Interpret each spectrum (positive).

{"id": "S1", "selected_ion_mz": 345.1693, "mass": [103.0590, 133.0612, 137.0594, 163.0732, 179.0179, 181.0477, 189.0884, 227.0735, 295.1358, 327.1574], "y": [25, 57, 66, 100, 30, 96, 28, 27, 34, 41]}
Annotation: Ion C20H25O5+, likely [M+H]+ of C20H24O5; structure open. Some main peaks are unassigned, so the spectrum may be mixed. Observed at 3.1 min.

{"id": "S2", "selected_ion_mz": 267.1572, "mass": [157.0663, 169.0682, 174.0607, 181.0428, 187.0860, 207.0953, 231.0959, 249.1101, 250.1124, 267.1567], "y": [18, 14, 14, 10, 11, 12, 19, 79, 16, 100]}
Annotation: Best ion formula, uncertain: C15H23O4+. A better scan would help confirm this. Some main peaks are unassigned, so the spectrum may be mixed. Observed at 3.0 min.

{"id": "S3", "selected_ion_mz": 597.2324, "mass": [147.0418, 167.0718, 181.0486, 191.0696, 233.0798, 263.0864, 385.1284, 399.1600, 417.1603, 418.1551], "y": [27, 87, 73, 100, 29, 40, 33, 30, 42, 27], "annotation": ["", "", "C9H9O4+", "C11H11O3+", "C13H13O4+", "C21H11+", "C21H21O7+", "C26H23O4+", "", "C29H22O3+•"]}
Annotation: Best ion formula, uncertain: C32H37O11+. Observed at 4.0 min.

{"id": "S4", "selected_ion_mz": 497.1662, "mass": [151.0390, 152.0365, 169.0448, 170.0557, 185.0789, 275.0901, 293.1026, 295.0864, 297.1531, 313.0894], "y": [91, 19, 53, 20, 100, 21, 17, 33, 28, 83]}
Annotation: Ion C23H29O12+, likely [M+H]+ of C23H28O12; structure open. Observed at 3.5 min.

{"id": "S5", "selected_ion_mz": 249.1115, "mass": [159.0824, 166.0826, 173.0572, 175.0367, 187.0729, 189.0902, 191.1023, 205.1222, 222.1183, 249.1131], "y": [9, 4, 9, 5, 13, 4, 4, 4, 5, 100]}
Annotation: Best ion formula, uncertain: C14H17O4+. Observed at 2.9 min.

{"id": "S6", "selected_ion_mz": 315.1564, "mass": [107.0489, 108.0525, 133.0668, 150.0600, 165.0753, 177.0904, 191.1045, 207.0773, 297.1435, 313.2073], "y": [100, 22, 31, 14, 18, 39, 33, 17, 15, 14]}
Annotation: Ion formula C19H23O4+; adduct and structure open. A better scan would help confirm this. Some main peaks are unassigned, so the spectrum may be mixed. Observed at 3.4 min.

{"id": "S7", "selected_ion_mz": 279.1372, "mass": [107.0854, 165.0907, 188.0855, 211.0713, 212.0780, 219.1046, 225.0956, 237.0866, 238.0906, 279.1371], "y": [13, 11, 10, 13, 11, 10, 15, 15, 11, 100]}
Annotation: Best ion formula, uncertain: C19H19O2+. A better scan would help confirm this. Observed at 2.9 min.

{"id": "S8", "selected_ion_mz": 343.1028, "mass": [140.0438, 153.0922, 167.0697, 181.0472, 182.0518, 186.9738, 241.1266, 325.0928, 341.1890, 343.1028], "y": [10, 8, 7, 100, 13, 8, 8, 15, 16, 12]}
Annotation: Ion formula C15H19O9+; adduct and structure open. A better scan would help confirm this. Some main peaks are unassigned, so the spectrum may be mixed. Observed at 2.9 min.

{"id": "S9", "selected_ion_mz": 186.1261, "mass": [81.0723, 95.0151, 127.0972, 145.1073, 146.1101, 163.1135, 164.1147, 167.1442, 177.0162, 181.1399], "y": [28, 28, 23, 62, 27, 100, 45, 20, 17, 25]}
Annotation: Unassigned. Observed at 3.7 min.

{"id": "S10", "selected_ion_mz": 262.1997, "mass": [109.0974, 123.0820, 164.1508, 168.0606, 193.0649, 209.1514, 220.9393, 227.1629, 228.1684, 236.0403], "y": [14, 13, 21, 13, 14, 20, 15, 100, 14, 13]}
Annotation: Ion formula C13H28NO4+; adduct and structure open. A better scan would help confirm this. Some main peaks are unassigned, so the spectrum may be mixed. Observed at 3.1 min.

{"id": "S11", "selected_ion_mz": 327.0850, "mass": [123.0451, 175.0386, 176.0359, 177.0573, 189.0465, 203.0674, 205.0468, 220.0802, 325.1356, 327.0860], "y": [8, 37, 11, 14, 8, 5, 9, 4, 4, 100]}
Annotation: Ion formula C18H15O6+; adduct and structure open. A better scan would help confirm this. Observed at 2.8 min.

{"id": "S12", "selected_ion_mz": 315.1583, "mass": [107.0502, 108.0510, 133.0657, 134.0658, 149.0561, 177.0898, 191.1030, 247.0880, 279.1368, 297.1472], "y": [100, 21, 89, 22, 24, 36, 29, 20, 20, 23], "annotation": ["C7H7O+", "", "C9H9O+", "", "", "C11H13O2+", "", "", "C19H19O2+", "C19H21O3+"]}
Annotation: Ion C19H23O4+, likely [M+H]+ of C19H22O4; structure open. Observed at 3.4 min.

{"id": "S13", "selected_ion_mz": 441.1530, "mass": [91.0524, 99.0548, 163.0396, 219.1398, 267.1576, 279.1346, 280.1342, 319.0834, 439.2266, 441.1536], "y": [8, 8, 11, 7, 11, 26, 11, 9, 11, 100], "annotation": ["", "", "C9H7O3+", "", "", "C17H20NaO2+", "", "C16H15O7+", "", "C22H26NaO8+ (precursor)"]}
Annotation: Best ion formula, uncertain: C22H26NaO8+. A better scan would help confirm this. Observed at 3.8 min.

{"id": "S14", "selected_ion_mz": 346.2581, "mass": [125.0995, 171.1022, 173.0213, 175.1441, 181.0506, 203.9318, 227.0768, 293.2129, 311.2208, 312.2287], "y": [11, 7, 9, 12, 8, 8, 9, 14, 100, 11], "annotation": ["", "C9H15O3+", "", "", "", "", "", "C18H29O3+", "C18H31O4+", ""]}
Annotation: Best ion formula, uncertain: C18H36NO5+. A better scan would help confirm this. Observed at 3.9 min.

{"id": "S15", "selected_ion_mz": 315.1589, "mass": [105.0379, 107.0494, 108.0541, 133.0648, 149.0559, 159.0774, 177.0901, 191.1066, 297.1506, 298.1477], "y": [5, 100, 5, 34, 16, 5, 20, 15, 10, 8], "annotation": ["", "C7H7O+", "", "C9H9O+", "", "", "C11H13O2+", "C12H15O2+", "C19H21O3+", ""]}
Annotation: Likely Platyphyllonol, O=C(CCc1ccc(O)cc1)CC(O)CCc1ccc(O)cc1 or a close isomer (C19H22O4, [M+H]+). Likely class: Diarylheptanoids. Observed at 3.4 min.
Candidates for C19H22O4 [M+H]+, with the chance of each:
- Platyphyllonol, O=C(CCc1ccc(O)cc1)CC(O)CCc1ccc(O)cc1, p=35%
- not listed, p=65%

{"id": "S16", "selected_ion_mz": 497.1292, "mass": [167.0621, 181.0479, 182.0514, 185.0542, 199.0644, 251.0954, 303.0850, 343.0971, 344.1020, 347.1095], "y": [5, 100, 17, 5, 8, 5, 9, 6, 5, 6], "annotation": ["", "C9H9O4+", "", "", "", "", "C16H15O6+", "", "", "C18H19O7+"]}
Annotation: [M+H]+ of C22H24O13; a weak lead is COc1cc(C(=O)OCC2OC(Oc3cc(C(=O)O)ccc3O)C(O)C(O)C2O)cc(OC)c1O or something close to it. Likely class: Tannins. A better scan would help confirm this. Observed at 3.1 min.

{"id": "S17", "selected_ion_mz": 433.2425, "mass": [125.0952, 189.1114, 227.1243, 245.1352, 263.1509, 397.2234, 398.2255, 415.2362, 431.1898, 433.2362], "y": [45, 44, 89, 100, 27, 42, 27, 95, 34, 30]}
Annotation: Best ion formula, uncertain: C21H37O9+. A better scan would help confirm this. Some main peaks are unassigned, so the spectrum may be mixed. Observed at 4.5 min.

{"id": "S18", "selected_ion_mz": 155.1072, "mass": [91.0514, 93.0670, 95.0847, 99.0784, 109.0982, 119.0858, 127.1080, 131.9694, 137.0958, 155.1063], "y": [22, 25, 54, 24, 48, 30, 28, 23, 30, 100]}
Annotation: Ion formula C9H15O2+; adduct and structure open. A better scan would help confirm this. Observed at 3.7 min.

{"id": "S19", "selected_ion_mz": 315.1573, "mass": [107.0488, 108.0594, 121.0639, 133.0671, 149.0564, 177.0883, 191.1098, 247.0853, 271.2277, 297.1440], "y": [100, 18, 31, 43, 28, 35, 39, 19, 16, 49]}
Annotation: Ion C19H23O4+, likely [M+H]+ of C19H22O4; structure open. Some main peaks are unassigned, so the spectrum may be mixed. Observed at 3.8 min.

{"id": "S20", "selected_ion_mz": 673.2509, "mass": [151.0395, 181.0479, 182.0529, 199.0593, 313.0900, 325.0897, 331.1522, 343.1033, 343.1543, 429.1631], "y": [10, 100, 8, 12, 18, 7, 14, 22, 7, 5], "annotation": ["C8H7O3+", "C9H9O4+", "", "C9H11O5+", "C14H17O8+", "C15H17O8+", "C19H23O5+", "C15H19O9+", "C20H23O5+", "C16H29O13+"]}
Annotation: Ion C34H41O14+, likely [M+H]+ of C34H40O14; structure open. Likely class: Tannins. Observed at 3.7 min.

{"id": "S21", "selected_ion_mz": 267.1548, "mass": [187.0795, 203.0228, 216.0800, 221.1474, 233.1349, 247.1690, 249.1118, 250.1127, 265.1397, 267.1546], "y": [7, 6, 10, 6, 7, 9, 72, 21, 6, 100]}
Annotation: Best ion formula, uncertain: C13H24NaO4+. A better scan would help confirm this. Observed at 2.9 min.

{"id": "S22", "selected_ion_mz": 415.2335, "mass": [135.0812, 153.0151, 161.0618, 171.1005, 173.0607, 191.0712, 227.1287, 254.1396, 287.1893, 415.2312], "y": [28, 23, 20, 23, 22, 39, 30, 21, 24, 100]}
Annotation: Best ion formula, uncertain: C21H35O8+. A better scan would help confirm this. Observed at 4.5 min.

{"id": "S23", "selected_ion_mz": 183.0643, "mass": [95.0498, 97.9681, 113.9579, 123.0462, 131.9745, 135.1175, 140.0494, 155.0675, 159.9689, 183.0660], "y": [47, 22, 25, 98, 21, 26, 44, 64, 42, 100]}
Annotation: Ion formula C9H11O4+; adduct and structure open. A better scan would help confirm this. Some main peaks are unassigned, so the spectrum may be mixed. Observed at 2.8 min.

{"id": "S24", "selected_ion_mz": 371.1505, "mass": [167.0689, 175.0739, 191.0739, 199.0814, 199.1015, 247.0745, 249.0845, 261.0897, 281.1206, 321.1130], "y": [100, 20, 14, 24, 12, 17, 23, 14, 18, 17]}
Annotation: Best ion formula, uncertain: C21H23O6+. A better scan would help confirm this. Some main peaks are unassigned, so the spectrum may be mixed. Observed at 3.5 min.

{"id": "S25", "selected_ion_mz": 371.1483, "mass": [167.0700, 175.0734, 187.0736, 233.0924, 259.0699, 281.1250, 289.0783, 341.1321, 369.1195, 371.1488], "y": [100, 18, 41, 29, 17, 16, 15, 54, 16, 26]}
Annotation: Best ion formula, uncertain: C21H23O6+. Some main peaks are unassigned, so the spectrum may be mixed. Observed at 3.5 min.

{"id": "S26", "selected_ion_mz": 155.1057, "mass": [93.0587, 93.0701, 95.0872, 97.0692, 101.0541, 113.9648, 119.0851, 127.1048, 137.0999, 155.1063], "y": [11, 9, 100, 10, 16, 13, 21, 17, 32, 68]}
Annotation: Ion formula C9H15O2+; adduct and structure open. A better scan would help confirm this. Some main peaks are unassigned, so the spectrum may be mixed. Observed at 3.7 min.

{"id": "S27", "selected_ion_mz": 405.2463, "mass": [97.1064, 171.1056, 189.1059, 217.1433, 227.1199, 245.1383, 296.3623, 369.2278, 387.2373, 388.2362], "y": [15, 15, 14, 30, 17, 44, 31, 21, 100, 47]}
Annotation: Best ion formula, uncertain: C21H35F2O5+. A better scan would help confirm this. Observed at 4.3 min.

{"id": "S28", "selected_ion_mz": 183.0654, "mass": [95.0498, 97.9652, 123.0442, 140.0453, 155.0699, 156.0704, 157.0343, 159.9663, 173.0745, 183.0634], "y": [5, 3, 10, 4, 50, 4, 3, 7, 3, 100], "annotation": ["C6H7O+", "", "C7H7O2+", "", "C8H11O3+", "", "", "", "", "C9H11O4+ (precursor)"]}
Annotation: Likely Syringaldehyde, COc1cc(C=O)cc(OC)c1O (C9H10O4, [M+H]+). Likely class: Phenols. A better scan would help confirm this. Observed at 2.8 min.
Candidates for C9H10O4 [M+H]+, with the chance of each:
- Syringaldehyde, COc1cc(C=O)cc(OC)c1O, p=76%
- not listed, p=24%

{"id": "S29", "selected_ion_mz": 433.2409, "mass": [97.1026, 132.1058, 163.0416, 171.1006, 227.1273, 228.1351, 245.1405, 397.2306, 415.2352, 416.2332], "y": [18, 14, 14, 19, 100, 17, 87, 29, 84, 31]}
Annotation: Best ion formula, uncertain: C21H37O9+. A better scan would help confirm this. Observed at 4.5 min.

{"id": "S30", "selected_ion_mz": 423.2043, "mass": [167.0693, 193.0827, 195.0640, 233.1215, 237.1085, 251.1249, 264.1111, 355.1492, 356.1480, 405.1872], "y": [100, 15, 9, 14, 11, 14, 9, 11, 10, 17], "annotation": ["C9H11O3+", "", "C10H11O4+", "", "", "", "", "", "C17H24O8+•", "C22H29O7+"]}
Annotation: Best ion formula, uncertain: C22H31O8+. A better scan would help confirm this. Observed at 3.2 min.
Candidates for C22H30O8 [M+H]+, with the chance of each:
- 5,5'-Dimethoxysecoisolariciresinol, COc1cc(CC(CO)C(CO)Cc2cc(OC)c(O)c(OC)c2)cc(OC)c1O, p=24%
- not listed, p=76%

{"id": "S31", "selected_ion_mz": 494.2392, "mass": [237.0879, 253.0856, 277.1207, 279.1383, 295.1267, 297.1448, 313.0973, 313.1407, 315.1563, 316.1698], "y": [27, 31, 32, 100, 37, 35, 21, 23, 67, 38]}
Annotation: Best ion formula, uncertain: C25H36NO9+. A better scan would help confirm this. Observed at 2.9 min.

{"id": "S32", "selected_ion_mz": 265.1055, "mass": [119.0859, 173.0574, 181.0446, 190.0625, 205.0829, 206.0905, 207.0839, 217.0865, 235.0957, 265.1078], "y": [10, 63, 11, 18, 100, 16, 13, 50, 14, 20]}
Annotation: Ion formula C14H17O5+; adduct and structure open. A better scan would help confirm this. Some main peaks are unassigned, so the spectrum may be mixed. Observed at 3.8 min.

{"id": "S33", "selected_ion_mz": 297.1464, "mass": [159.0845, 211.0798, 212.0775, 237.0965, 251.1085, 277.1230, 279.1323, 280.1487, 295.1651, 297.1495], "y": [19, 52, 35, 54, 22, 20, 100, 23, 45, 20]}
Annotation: Ion formula C19H21O3+; adduct and structure open. A better scan would help confirm this. Some main peaks are unassigned, so the spectrum may be mixed. Observed at 2.9 min.

{"id": "S34", "selected_ion_mz": 506.2401, "mass": [162.0674, 309.1464, 310.1501, 471.1976, 472.2029], "y": [9, 100, 23, 14, 6], "annotation": ["", "C20H21O3+", "", "C26H31O8+", ""]}
Annotation: Ion C26H36NO9+, likely [M+NH4]+ of C26H32O9; structure open. A better scan would help confirm this. Observed at 4.1 min.

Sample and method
Sample origin: Homo sapiens
Instrument: maXis
Preparation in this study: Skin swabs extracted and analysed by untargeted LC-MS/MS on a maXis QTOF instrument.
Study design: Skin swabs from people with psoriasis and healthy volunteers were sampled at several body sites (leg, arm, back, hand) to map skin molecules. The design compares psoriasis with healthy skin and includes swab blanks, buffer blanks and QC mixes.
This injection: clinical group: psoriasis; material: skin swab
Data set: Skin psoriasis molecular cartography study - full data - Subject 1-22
